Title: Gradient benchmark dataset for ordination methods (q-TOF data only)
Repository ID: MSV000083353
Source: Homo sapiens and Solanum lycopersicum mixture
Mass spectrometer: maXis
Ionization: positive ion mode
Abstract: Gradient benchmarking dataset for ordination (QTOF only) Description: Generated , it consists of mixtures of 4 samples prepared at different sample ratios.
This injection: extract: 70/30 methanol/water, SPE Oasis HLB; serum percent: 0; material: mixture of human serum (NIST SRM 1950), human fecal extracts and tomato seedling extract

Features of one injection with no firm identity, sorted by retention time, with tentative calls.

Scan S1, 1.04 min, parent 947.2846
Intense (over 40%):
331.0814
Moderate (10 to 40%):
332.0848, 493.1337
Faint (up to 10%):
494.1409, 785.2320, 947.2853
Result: Tentatively Malvidin-3-(p-coumaroyl)-rutinoside-5-glucoside, COc1cc(-c2[o+]c3cc(O)cc(OC4OC(CO)C(O)C(O)C4O)c3cc2OC2OC(COC3OC(C)C(OC(=O)C=Cc4ccc(O)cc4)C(O)C3O)C(O)C(O)C2O)cc(OC)c1O or a related isomer (C44H51O23, [M]+). Class: Flavonoids. Estimated probability 0.51.
Peak assignments: 947.2853 precursor | 785.2320 C38H41O18+ | 493.1337 C23H25O12+ | 331.0814 C17H15O7+
Ranked candidates for C44H51O23 [M]+: Malvidin-3-(p-coumaroyl)-rutinoside-5-glucoside, COc1cc(-c2[o+]c3cc(O)cc(OC4OC(CO)C(O)C(O)C4O)c3cc2OC2OC(COC3OC(C)C(OC(=O)C=Cc4ccc(O)cc4)C(O)C3O)C(O)C(O)C2O)cc(OC)c1O: 0.51 | COc1cc(-c2[o+]c3cc(O)cc(OC4OC(CO)C(O)C(O)C4O)c3cc2OC2OC(COC3OC(C)C(O)C(O)C3O)C(O)C(OC(=O)C=Cc3ccc(O)cc3)C2O)cc(OC)c1O: 0.04 | something else: 0.45

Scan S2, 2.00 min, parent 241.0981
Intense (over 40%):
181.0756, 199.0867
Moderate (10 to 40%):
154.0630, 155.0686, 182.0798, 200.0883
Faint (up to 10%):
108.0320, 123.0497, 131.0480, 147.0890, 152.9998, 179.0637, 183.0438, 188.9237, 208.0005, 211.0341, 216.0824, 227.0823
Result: Precursor loses C2H2O to 199.0867, C2H4O2 to 181.0756.

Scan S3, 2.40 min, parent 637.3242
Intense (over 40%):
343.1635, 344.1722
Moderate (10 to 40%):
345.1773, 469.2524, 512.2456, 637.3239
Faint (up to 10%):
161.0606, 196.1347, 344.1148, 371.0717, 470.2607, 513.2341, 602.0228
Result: Tentative formulas, best first: C34H45N4O8+ 0.18.

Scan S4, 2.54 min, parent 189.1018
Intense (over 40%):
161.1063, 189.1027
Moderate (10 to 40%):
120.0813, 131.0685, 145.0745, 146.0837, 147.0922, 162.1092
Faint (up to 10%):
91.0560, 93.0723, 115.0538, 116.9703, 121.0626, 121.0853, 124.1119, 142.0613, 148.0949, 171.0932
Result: Ion formula probably C11H13N2O+. This spectrum alone may not be enough to confirm it.

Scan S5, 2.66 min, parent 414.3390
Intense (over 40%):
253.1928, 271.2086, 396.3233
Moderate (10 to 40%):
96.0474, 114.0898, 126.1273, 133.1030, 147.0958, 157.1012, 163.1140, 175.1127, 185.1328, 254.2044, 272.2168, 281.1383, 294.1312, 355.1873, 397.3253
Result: Low-mass fragments fit 157.1012 C12H13+, 126.1273 C8H16N+.

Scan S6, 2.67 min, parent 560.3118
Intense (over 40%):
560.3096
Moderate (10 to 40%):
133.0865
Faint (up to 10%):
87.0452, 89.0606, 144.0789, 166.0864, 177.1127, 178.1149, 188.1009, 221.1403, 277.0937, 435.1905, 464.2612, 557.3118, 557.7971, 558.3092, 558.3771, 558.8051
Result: Low-mass fragments fit 133.0865 C6H13O3+, 89.0606 C4H9O2+. Possible markers: 133.0865 (polyethylene glycol unit), 89.0606 (polyethylene glycol unit).

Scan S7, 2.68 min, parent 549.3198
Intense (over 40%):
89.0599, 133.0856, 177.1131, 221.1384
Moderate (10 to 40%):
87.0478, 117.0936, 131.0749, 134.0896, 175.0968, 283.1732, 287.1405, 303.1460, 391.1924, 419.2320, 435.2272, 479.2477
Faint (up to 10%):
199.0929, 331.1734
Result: Low-mass fragments fit 89.0599 C4H9O2+. Possible markers: 89.0599 (polyethylene glycol unit).

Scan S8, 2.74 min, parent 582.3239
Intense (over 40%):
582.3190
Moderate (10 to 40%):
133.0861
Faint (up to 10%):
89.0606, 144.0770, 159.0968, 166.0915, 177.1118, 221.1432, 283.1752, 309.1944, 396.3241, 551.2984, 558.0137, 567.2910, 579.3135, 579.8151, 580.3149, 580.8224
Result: Low-mass fragments fit 144.0770 C5H10N3O2+, 133.0861 C6H13O3+. Possible markers: 133.0861 (polyethylene glycol unit).

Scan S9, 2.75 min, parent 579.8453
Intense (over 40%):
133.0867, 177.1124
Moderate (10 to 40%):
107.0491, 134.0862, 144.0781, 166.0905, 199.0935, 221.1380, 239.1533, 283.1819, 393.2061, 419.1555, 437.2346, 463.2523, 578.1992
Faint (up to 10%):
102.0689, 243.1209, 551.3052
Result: Low-mass fragments fit 133.0867 C6H13O3+, 107.0491 C7H7O+. Possible markers: 133.0867 (polyethylene glycol unit).

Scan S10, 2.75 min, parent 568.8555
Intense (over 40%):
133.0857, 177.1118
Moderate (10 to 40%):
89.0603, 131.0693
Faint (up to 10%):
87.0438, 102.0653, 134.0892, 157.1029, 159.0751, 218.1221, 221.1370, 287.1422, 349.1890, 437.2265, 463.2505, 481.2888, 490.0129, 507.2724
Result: Low-mass fragments fit 89.0603 C4H9O2+, 87.0438 C4H7O2+. Possible markers: 89.0603 (polyethylene glycol unit).

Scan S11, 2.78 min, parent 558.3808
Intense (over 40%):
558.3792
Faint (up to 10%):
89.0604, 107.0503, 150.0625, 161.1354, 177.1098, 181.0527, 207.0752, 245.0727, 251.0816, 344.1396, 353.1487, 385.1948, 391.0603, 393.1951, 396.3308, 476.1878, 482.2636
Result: Ion formula probably C33H52NO6+. Another ion of the same compound would help confirm this.

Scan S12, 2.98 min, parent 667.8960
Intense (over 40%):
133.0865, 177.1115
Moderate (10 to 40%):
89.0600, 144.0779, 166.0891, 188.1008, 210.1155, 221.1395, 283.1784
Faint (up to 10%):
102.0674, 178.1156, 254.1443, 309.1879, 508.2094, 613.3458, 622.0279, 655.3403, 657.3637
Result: Low-mass fragments fit 133.0865 C6H13O3+, 89.0600 C4H9O2+. Possible markers: 133.0865 (polyethylene glycol unit).

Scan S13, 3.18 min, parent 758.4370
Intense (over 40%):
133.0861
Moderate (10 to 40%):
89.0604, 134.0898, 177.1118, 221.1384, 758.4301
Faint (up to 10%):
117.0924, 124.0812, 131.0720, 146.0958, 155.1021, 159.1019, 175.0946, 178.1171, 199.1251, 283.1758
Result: Low-mass fragments fit 133.0861 C6H13O3+, 89.0604 C4H9O2+. Possible markers: 133.0861 (polyethylene glycol unit), 89.0604 (polyethylene glycol unit).

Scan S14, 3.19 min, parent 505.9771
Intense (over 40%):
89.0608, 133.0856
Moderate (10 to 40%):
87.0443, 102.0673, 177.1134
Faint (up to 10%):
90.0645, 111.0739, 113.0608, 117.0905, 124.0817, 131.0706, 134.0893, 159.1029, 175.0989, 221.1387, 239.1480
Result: Low-mass fragments fit 131.0706 C6H11O3+, 87.0443 C4H7O2+.

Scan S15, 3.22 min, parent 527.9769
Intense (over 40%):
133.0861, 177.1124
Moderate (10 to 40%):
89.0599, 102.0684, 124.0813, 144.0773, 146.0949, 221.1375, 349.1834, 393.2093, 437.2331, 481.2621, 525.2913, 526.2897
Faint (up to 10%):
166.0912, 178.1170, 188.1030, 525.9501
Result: Low-mass fragments fit 133.0861 C6H13O3+, 89.0599 C4H9O2+. Possible markers: 133.0861 (polyethylene glycol unit), 89.0599 (polyethylene glycol unit).

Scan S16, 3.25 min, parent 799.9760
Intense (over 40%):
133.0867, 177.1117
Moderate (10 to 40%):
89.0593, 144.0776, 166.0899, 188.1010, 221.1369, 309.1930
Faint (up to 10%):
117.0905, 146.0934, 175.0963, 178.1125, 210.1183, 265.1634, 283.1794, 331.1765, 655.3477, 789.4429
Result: Low-mass fragments fit 133.0867 C6H13O3+, 89.0593 C4H9O2+. Possible markers: 133.0867 (polyethylene glycol unit).

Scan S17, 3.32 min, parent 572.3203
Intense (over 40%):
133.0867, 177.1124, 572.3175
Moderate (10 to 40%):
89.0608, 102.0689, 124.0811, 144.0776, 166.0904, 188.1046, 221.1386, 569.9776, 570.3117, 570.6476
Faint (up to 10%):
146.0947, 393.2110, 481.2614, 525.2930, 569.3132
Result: Ion formula probably C30H47NNaO8+. Another ion of the same compound would help confirm this. Estimated probability 0.80.
Peak assignments: 572.3175 precursor | 393.2110 C19H32NNaO6+• | 188.1046 C10H15NNaO+ | 146.0947 C8H13NNa+ | 144.0776 C8H11NNa+

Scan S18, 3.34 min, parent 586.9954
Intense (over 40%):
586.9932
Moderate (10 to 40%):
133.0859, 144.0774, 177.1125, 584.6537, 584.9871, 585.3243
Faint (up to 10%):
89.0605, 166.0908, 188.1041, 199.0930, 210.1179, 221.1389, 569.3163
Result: Low-mass fragments fit 133.0859 C6H13O3+, 89.0605 C4H9O2+. Possible markers: 133.0859 (polyethylene glycol unit), 89.0605 (polyethylene glycol unit).

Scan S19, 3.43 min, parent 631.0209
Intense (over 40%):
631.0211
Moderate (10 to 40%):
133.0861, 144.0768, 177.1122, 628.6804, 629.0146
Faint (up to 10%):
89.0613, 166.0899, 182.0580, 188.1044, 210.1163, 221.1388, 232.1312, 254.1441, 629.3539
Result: Low-mass fragments fit 144.0768 C5H10N3O2+, 133.0861 C6H13O3+. Possible markers: 133.0861 (polyethylene glycol unit).

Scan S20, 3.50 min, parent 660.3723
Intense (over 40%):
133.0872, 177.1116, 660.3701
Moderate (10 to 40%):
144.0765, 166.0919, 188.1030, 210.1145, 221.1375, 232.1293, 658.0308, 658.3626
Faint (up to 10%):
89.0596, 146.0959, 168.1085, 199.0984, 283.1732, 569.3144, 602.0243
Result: Ion formula probably C32H50N7O8+. This spectrum alone may not be enough to confirm it. Estimated probability 0.62.
Peak assignments: 283.1732 C8H23N6O5+ | 232.1293 C9H18N3O4+ | 210.1145 C14H14N2+• | 199.0984 C11H11N4+ | 188.1030 C7H14N3O3+ | 146.0959 C10H12N+ | 144.0765 C5H10N3O2+

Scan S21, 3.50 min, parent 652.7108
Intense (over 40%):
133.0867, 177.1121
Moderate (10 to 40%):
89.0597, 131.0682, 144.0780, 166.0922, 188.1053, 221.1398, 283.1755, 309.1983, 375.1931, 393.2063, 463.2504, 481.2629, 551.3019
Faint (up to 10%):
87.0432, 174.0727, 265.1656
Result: Low-mass fragments fit 133.0867 C6H13O3+, 89.0597 C4H9O2+. Possible markers: 133.0867 (polyethylene glycol unit), 89.0597 (polyethylene glycol unit).

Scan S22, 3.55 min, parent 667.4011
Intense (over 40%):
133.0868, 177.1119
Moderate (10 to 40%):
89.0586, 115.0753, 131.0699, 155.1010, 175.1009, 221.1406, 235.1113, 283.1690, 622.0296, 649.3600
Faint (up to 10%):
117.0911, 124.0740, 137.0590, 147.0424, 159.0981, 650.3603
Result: Low-mass fragments fit 133.0868 C6H13O3+, 117.0911 C6H13O2+, 115.0753 C6H11O2+. Possible markers: 133.0868 (polyethylene glycol unit).

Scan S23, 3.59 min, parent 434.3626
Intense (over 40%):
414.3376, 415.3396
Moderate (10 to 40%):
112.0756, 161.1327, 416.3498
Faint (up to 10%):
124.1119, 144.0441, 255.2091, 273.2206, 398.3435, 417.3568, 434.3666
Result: Ion C27H48NO3+, likely [M+H]+ of C27H47NO3; structure open.

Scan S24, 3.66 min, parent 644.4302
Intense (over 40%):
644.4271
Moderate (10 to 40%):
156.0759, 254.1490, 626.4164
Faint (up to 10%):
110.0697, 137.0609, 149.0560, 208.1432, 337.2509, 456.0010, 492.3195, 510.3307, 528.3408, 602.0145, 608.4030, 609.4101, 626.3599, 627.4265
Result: Tentative formulas, best first: C32H64NNaO8P+ 0.53. Top candidate: [M+Na]+ of C32H64NO8P. Under C32H64NNaO8P+: peaks explained: 626.4164 C32H62NNaO7P+, 528.3408 C26H52NNaO6P+, 510.3307 C26H50NNaO5P+, 137.0609 C8H9O2+.

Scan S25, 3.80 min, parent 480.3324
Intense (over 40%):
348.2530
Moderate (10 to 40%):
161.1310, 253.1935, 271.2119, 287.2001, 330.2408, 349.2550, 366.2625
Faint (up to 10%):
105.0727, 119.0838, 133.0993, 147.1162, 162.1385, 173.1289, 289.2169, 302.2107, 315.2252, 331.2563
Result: Ion formula probably C27H46NO6+. Estimated probability 0.79.
Peak assignments: 348.2530 C21H34NO3+ | 302.2107 C19H28NO2+ | 289.2169 C19H29O2+ | 287.2001 C19H27O2+ | 147.1162 C11H15+
